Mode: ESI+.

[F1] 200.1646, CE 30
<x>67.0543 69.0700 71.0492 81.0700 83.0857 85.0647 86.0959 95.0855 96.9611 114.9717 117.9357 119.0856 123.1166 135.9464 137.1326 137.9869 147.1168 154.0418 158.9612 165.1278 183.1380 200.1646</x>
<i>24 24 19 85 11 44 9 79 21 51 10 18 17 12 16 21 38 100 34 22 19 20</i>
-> Best ion formula, uncertain: C11H22NO2+. The call may need more than this one scan. The spectrum may be mixed. It comes off at 4.3 min.

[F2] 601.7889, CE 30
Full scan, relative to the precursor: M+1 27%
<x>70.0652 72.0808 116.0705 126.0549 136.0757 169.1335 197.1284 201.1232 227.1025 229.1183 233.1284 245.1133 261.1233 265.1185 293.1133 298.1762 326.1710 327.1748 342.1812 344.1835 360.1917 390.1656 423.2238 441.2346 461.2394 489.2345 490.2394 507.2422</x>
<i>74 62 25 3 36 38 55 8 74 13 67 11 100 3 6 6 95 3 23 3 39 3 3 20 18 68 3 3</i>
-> Low-mass fragments fit 169.1335 C9H17N2O+, 136.0757 C8H10NO+, 116.0705 C5H10NO2+, 72.0808 C4H10N+, 70.0652 C4H8N+. It comes off at 3.3 min.

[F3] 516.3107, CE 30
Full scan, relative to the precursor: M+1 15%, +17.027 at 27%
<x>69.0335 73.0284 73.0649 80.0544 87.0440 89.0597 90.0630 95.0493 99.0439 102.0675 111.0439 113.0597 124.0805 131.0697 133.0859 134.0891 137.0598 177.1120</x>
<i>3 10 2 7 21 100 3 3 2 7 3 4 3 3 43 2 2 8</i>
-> Reads as multiply charged ion. This ion alone may not settle the call. It comes off at 3.9 min.

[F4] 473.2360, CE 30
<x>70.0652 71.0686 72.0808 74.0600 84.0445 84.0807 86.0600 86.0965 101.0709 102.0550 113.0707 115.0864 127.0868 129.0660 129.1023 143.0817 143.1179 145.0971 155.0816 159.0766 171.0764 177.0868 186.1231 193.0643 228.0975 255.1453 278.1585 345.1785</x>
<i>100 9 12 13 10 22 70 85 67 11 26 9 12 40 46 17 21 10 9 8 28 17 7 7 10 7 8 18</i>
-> Best ion formula, uncertain: C19H33N6O8+. This ion alone may not settle the call. The spectrum may be mixed. It comes off at 2.8 min.

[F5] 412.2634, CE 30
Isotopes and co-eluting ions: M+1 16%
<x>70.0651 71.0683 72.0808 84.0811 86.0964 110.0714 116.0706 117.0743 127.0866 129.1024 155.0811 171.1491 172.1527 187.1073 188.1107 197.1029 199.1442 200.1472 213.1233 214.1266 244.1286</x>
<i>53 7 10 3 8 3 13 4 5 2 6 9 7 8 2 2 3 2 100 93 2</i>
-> [M+H]+ of C20H34N4O5; probably CC(C)C(N)C(=O)NC(C(=O)N1CCCC1C(=O)N1CCCC1C(=O)O)C(C)C or a near isomer. Class: Polypeptides. What was isolated is the M+1 isotope of that ion. It comes off at 3.2 min.

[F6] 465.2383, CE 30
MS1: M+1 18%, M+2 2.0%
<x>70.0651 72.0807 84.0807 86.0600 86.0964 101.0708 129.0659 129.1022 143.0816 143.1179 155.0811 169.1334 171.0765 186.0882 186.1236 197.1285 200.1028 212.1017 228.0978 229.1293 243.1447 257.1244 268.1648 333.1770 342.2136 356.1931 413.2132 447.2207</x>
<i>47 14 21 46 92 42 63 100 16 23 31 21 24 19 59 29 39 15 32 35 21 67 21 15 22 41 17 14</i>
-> Low-mass fragments fit 171.0765 C7H11N2O3+, 155.0811 C7H11N2O2+, 129.1022 C6H13N2O+, 129.0659 C5H9N2O2+, 101.0708 C4H9N2O+, 86.0964 C5H12N+, 86.0600 C4H8NO+, 70.0651 C4H8N+. It comes off at 2.9 min.

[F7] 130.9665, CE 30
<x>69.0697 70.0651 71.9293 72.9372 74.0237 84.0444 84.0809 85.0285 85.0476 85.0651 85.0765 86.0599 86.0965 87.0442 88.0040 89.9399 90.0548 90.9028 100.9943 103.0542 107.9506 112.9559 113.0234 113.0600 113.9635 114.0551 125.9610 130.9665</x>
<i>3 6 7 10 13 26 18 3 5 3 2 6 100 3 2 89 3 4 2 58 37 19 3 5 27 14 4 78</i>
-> Reads as iron adduct ion (FeC2H5NO2+). It comes off at 2.3 min.

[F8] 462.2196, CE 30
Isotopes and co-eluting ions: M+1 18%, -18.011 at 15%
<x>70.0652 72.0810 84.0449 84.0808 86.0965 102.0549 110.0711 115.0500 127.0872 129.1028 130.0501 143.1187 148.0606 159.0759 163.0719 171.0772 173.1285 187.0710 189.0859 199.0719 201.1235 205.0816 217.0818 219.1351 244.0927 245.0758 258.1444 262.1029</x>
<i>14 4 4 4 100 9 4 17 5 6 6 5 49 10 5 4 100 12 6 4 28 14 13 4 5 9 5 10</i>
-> Best ion formula, uncertain: C18H32N5O9+. It comes off at 2.7 min.
Chance of each structure for C18H31N5O9 [M+H]+: CC(C)CC(NC(=O)C(N)CO)C(=O)NCC(=O)NCC(=O)NC(CCC(=O)O)C(=O)O (in silico): 0.06; CC(C)CC(NC(=O)C(N)CO)C(=O)NC(CC(N)=O)C(=O)NC(CCC(=O)O)C(=O)O (in silico): 0.04; something else: 0.90

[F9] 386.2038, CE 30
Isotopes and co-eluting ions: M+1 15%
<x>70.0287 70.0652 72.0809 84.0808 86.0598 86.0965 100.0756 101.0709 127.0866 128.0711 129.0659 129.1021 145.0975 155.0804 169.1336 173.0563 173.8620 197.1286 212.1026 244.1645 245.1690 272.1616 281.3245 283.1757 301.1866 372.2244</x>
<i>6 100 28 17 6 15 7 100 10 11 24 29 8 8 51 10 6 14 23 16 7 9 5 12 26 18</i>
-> Best ion formula, uncertain: C16H28N5O6+. The call may need more than this one scan. It comes off at 2.3 min.
Chance of each structure for C16H27N5O6 [M+H]+: CC(N)C(=O)NC(C)C(=O)NCC(=O)N1CCCC1C(=O)NC(C)C(=O)O (in silico): 0.11; something else: 0.89

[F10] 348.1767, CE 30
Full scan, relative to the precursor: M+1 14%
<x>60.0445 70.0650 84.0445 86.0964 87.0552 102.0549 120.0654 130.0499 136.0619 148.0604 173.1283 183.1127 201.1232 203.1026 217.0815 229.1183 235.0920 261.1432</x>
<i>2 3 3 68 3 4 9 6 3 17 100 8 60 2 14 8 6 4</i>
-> Peaks explained: 217.0815 C8H13N2O5+, 201.1232 C9H17N2O3+, 173.1283 C8H17N2O2+, 148.0604 C5H10NO4+, 120.0654 C4H10NO3+, 86.0964 C5H12N+. Likely formula C14H25N3O7 ([M+H]+, ion C14H26N3O7+). Class: Polypeptides. It comes off at 2.4 min.
Chance of each structure for C14H25N3O7 [M+H]+: Leu-Ser-Glu, CC(C)CC(N)C(=O)NC(CO)C(=O)NC(CCC(=O)O)C(=O)O: 0.17; something else: 0.83

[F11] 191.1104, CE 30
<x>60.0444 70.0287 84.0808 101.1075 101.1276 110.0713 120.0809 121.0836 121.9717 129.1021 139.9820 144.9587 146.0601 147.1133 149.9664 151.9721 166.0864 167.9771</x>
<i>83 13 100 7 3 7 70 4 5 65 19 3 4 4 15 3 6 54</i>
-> Low-mass fragments fit 129.1021 C6H13N2O+. It comes off at 1.9 min.

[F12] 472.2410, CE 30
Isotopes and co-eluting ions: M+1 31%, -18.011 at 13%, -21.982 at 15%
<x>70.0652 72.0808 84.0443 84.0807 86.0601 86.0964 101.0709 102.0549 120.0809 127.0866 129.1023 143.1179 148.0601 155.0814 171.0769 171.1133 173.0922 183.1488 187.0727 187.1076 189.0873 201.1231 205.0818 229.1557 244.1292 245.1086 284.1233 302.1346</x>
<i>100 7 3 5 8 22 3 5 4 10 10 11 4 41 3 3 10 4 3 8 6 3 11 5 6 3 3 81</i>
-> Ranked ion formulas (unconfirmed): C20H34N5O8+ (score 0.09, explains 97%). Low-mass fragments fit 173.0922 C7H13N2O3+, 155.0814 C7H11N2O2+, 143.1179 C7H15N2O+, 129.1023 C6H13N2O+, 127.0866 C6H11N2O+, 86.0964 C5H12N+, 86.0601 C4H8NO+, 70.0652 C4H8N+. It comes off at 3.2 min.

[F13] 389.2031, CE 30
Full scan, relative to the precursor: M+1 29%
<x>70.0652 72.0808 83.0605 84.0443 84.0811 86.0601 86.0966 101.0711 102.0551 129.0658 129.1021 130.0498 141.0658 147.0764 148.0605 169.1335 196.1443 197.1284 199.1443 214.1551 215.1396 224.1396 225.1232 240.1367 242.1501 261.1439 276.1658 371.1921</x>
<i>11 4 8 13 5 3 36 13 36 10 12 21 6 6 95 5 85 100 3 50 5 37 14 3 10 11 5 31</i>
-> Fragments: 197.1284 C10H17N2O2+, 148.0605 C5H10NO4+. Tentatively Gln-Leu-Glu, CC(C)CC(NC(=O)C(N)CCC(N)=O)C(=O)NC(CCC(=O)O)C(=O)O or a related isomer (C16H28N4O7, [M+H]+). It comes off at 2.3 min.
Chance of each structure for C16H28N4O7 [M+H]+: Gln-Leu-Glu, CC(C)CC(NC(=O)C(N)CCC(N)=O)C(=O)NC(CCC(=O)O)C(=O)O: 0.41; Gln-Ile-Glu, CCC(C)C(NC(=O)C(N)CCC(N)=O)C(=O)NC(CCC(=O)O)C(=O)O: 0.04; something else: 0.55

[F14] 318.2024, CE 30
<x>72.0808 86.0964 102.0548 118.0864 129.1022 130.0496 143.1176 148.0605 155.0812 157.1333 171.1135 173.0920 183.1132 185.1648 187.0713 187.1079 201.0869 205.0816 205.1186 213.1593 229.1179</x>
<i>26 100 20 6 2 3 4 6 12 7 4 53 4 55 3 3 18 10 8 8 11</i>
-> Likely formula C14H27N3O5 ([M+H]+, ion C14H28N3O5+). Class: Polypeptides. This scan alone may not settle the call. The spectrum may be mixed. It comes off at 2.0 min.
Chance of each structure for C14H27N3O5 [M+H]+: Val-Ile-Ser, CCC(C)C(NC(=O)C(N)C(C)C)C(=O)NC(CO)C(=O)O: 0.12; Val-Leu-Ser, CC(C)CC(NC(=O)C(N)C(C)C)C(=O)NC(CO)C(=O)O: 0.06; Ile-Val-Ser, CCC(C)C(N)C(=O)NC(C(=O)NC(CO)C(=O)O)C(C)C: 0.05; Leu-Val-Ser, CC(C)CC(N)C(=O)NC(C(=O)NC(CO)C(=O)O)C(C)C: 0.03; something else: 0.74

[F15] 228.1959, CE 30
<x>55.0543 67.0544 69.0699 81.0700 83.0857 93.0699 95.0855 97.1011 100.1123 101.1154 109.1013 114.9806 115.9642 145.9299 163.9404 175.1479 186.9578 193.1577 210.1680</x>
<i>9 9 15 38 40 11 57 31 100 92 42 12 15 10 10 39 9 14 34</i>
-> Peaks explained: 100.1123 C6H14N+, 95.0855 C7H11+. Likely formula C13H25NO2 ([M+H]+, ion C13H26NO2+). The spectrum may be mixed. It comes off at 4.3 min.
Chance of each structure for C13H25NO2 [M+H]+: 13-aminotridec-8-enoic acid, NCCCCC=CCCCCCCC(=O)O: 0.24; something else: 0.76

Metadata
Species: Lacticaseibacillus casei
MS platform: Thermo Orbitrap Exploris 120
Genotype: wild type
Material: bacterial cells
Time: 2 hours
Treatment: hydrogen peroxide oxidative stress
Dose: 1.5 mM
Method: positive ion mode, reversed phase
Medium: MRS
Dataset: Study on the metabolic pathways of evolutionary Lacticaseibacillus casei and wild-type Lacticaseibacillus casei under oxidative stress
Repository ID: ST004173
